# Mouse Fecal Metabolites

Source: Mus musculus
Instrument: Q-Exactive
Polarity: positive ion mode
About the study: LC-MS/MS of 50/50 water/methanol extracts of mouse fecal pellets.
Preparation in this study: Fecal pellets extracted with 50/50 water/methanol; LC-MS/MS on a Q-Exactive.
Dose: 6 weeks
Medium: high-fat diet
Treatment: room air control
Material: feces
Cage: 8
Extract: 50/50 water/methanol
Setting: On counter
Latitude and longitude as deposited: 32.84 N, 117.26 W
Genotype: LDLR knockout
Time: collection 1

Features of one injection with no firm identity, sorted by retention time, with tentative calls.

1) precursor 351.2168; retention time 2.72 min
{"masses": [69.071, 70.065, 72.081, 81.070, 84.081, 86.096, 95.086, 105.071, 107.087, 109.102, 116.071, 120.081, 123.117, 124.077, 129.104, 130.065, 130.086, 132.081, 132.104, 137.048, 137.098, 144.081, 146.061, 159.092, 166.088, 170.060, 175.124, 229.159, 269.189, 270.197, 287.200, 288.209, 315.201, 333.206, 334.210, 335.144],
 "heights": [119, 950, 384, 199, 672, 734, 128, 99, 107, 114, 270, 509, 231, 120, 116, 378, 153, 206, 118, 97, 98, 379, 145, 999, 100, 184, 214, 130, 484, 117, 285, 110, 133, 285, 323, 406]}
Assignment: Mass differences fit H2O to 333.206, CH2O2 + H2O to 287.200. By mass alone: 144.081 C10H10N+, 132.081 C9H10N+, 130.065 C9H8N+, 123.117 C9H15+, 120.081 C8H10N+, 116.071 C5H10NO2+, 109.102 C8H13+, 107.087 C8H11+, 105.071 C8H9+, 95.086 C7H11+, 86.096 C5H12N+, 84.081 C5H10N+, 81.070 C6H9+, 72.081 C4H10N+, 70.065 C4H8N+, 69.071 C5H9+. Candidate ion formulas, none certain: C21H27N4O+ (83% of fragment height).

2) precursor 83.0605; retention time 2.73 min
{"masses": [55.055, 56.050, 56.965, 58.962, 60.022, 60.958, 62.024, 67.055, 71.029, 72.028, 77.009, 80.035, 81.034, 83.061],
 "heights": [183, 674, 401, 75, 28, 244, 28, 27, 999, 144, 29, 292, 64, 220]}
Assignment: Ion formula C4H7N2+; adduct and structure open. This scan alone may not settle the call. Much of the strong signal is not assigned to this ion.

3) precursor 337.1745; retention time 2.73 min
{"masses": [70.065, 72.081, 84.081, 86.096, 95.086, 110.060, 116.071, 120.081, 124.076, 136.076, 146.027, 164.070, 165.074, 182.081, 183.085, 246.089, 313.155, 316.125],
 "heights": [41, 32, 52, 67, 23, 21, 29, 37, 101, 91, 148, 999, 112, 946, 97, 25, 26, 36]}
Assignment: C17H25N2O5+; most likely C17H24N2O5 as [M+H]+. No structure assigned. This scan alone may not settle the call.
Peak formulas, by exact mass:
182.081 C9H12NO3+
164.070 C9H10NO2+
136.076 C8H10NO+
124.076 C7H10NO+
86.096 C5H12N+
84.081 C5H10N+
70.065 C4H8N+

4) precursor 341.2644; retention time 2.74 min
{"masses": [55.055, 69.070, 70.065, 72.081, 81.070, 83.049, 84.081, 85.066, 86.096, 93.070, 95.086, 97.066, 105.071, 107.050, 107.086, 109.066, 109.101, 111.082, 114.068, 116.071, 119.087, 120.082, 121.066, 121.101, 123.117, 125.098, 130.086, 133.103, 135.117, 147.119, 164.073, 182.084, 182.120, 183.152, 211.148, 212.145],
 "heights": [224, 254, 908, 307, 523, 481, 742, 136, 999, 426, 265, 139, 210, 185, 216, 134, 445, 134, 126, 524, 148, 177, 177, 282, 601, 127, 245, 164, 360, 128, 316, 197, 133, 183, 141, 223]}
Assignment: By mass alone: 135.117 C10H15+, 123.117 C9H15+, 121.101 C9H13+, 120.082 C8H10N+, 119.087 C9H11+, 116.071 C5H10NO2+, 111.082 C7H11O+, 109.101 C8H13+, 109.066 C7H9O+, 107.086 C8H11+, 107.050 C7H7O+, 105.071 C8H9+, 97.066 C6H9O+, 95.086 C7H11+, 93.070 C7H9+, 86.096 C5H12N+, 85.066 C5H9O+, 84.081 C5H10N+, 81.070 C6H9+, 72.081 C4H10N+, 70.065 C4H8N+, 69.070 C5H9+, 55.055 C4H7+.

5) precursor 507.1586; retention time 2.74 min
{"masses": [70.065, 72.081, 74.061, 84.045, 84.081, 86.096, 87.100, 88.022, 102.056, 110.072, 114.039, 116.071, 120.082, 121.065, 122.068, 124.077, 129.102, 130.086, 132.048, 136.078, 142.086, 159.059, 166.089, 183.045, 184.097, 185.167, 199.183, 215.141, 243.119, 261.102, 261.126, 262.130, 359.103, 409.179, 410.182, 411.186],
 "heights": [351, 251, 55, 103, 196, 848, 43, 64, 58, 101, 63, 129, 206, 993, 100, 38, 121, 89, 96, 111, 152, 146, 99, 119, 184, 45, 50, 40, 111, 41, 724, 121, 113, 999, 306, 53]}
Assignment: C20H32N2O9PS+; most likely C20H31N2O9PS as [M+H]+. No structure assigned.
Peak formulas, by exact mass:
409.179 C20H29N2O5S+
184.097 C9H14NO3+
166.089 C6H16NO2S+
159.059 C6H11N2OS+
142.086 C7H12NO2+
132.048 C5H10NOS+
130.086 C6H12NO2+
129.102 C6H13N2O+
121.065 C8H9O+
116.071 C5H10NO2+
102.056 C4H8NO2+
88.022 C3H6NS+
86.096 C5H12N+
84.081 C5H10N+
84.045 C4H6NO+
74.061 C3H8NO+
72.081 C4H10N+
70.065 C4H8N+
Ranked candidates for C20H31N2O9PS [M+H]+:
CC(C(=O)SCCNC(=O)CCNC(=O)C(O)C(C)(C)COP(=O)(O)O)c1ccc(O)cc1 (in silico) 0.08
CC(C)(COP(=O)(O)O)C(O)C(=O)NCCC(=O)NCCSC(=O)CCc1ccc(O)cc1 (in silico) 0.03
not listed 0.89

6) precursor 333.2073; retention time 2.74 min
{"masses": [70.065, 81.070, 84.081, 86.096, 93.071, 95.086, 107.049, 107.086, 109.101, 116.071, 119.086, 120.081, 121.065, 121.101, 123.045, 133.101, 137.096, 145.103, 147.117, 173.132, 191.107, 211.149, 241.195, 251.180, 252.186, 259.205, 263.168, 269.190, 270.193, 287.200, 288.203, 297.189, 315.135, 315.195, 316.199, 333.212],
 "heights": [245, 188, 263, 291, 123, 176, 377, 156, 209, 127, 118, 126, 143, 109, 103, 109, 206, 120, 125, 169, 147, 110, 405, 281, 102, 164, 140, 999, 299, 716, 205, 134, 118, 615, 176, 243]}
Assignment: Mass differences fit H2O to 315.195. By mass alone: 147.117 C11H15+, 133.101 C10H13+, 123.045 C7H7O2+, 121.101 C9H13+, 120.081 C8H10N+, 119.086 C9H11+, 116.071 C5H10NO2+, 109.101 C8H13+, 107.086 C8H11+, 95.086 C7H11+, 93.071 C7H9+, 86.096 C5H12N+, 84.081 C5H10N+, 81.070 C6H9+, 70.065 C4H8N+.

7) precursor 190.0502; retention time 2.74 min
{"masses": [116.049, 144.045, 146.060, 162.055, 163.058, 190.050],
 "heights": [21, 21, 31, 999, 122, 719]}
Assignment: Likely Kynurenic acid, O=C(O)c1cc(=O)c2ccccc2[nH]1 (C10H7NO3, [M+H]+). Likely class: Quinolines and derivatives.
Peak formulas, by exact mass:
190.050 C10H8NO3+ precursor
162.055 C9H8NO2+
Ranked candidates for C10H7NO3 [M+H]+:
Kynurenic acid, O=C(O)c1cc(=O)c2ccccc2[nH]1 0.79
8-hydroxy-2-quinolinecarboxylic acid, O=C(O)c1ccc2cccc(O)c2n1 0.05
not listed 0.16

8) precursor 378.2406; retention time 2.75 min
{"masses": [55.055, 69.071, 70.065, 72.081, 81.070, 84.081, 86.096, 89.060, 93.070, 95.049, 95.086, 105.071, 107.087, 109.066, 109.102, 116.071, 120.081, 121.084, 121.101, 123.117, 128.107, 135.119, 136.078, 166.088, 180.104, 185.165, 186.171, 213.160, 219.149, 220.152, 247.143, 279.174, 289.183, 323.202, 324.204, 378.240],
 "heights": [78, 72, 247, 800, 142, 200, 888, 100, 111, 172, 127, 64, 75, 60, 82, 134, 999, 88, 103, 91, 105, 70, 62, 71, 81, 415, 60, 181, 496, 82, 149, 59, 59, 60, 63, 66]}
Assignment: Tentatively Phe-Val-Ile, CCC(C)C(NC(=O)C(NC(=O)C(N)Cc1ccccc1)C(C)C)C(=O)O or a related isomer (C20H31N3O4, [M+H]+).
Peak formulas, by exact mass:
378.240 C20H32N3O4+ precursor
247.143 C14H19N2O2+
219.149 C13H19N2O+
213.160 C11H21N2O2+
185.165 C10H21N2O+
128.107 C7H14NO+
123.117 C9H15+
121.101 C9H13+
120.081 C8H10N+
116.071 C5H10NO2+
109.102 C8H13+
109.066 C7H9O+
107.087 C8H11+
105.071 C8H9+
95.086 C7H11+
95.049 C6H7O+
93.070 C7H9+
86.096 C5H12N+
84.081 C5H10N+
81.070 C6H9+
72.081 C4H10N+
70.065 C4H8N+
69.071 C5H9+
55.055 C4H7+
